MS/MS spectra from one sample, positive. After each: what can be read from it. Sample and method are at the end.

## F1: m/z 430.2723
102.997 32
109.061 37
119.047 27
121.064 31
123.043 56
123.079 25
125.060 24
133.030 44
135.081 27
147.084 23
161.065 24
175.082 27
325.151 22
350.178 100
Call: Small ions: 125.060 C7H9O2+. Retention time: 3.1 min.

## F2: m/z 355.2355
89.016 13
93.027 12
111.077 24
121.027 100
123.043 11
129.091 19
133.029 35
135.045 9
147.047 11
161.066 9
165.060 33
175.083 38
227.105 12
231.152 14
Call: Small ions: 129.091 C7H13O2+. Retention time: 3.0 min.

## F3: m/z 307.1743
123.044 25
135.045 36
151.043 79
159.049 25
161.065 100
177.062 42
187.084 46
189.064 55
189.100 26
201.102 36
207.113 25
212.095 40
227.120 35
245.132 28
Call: Unknown. Retention time: 2.9 min.

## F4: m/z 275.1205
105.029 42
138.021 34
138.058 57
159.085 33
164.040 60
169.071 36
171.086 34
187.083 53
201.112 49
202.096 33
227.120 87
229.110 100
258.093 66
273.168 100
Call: Mass differences fit NH3 to 258.093. Retention time: 2.9 min.

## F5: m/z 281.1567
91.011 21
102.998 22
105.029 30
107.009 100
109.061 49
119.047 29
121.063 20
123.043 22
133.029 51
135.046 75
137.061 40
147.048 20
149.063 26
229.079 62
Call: Unassigned. Retention time: 3.1 min.

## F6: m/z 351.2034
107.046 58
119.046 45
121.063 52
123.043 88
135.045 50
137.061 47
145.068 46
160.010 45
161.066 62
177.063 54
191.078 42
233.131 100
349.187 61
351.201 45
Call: Unassigned. Retention time: 2.9 min.

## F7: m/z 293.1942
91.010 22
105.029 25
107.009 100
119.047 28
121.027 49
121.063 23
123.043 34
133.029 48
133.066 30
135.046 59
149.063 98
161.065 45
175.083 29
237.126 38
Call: Unknown. Retention time: 3.0 min.

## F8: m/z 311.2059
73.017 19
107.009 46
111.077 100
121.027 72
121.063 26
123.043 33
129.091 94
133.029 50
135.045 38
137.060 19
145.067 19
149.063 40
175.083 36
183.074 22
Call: Small ions: 129.091 C7H13O2+. Retention time: 3.0 min.

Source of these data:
Organism or sample type: Pseudo-nitzschia multistriata
MS platform: impact HD
Study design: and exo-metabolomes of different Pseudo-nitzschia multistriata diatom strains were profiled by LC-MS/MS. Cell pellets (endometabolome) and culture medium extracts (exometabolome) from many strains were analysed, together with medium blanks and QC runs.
Material: culture supernatant (exometabolome)
Extract: methanol; C18 solid phase extraction
Study: Pseudo-nitzschia multistriata
Tags: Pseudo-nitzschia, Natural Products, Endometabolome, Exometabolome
